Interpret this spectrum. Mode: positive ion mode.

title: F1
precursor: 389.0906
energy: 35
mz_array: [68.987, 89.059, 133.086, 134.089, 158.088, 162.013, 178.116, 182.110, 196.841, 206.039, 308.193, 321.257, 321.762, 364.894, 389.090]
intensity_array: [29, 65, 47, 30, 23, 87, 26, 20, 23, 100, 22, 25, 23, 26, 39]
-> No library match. Candidate ion formulas, none certain: C17H17N4O5S+, score 0.11. Retention 4.7 min.

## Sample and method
Species: Homo sapiens
Mass spectrometer: Obitrap ID-X Tribrid
Material: tibial bone
Time: 2-10 days (fresh, pre-placement)
Clinical group: deceased body donor
Method: HILIC, positive ESI, metabolomics
Decomposition stage: Fresh
Project: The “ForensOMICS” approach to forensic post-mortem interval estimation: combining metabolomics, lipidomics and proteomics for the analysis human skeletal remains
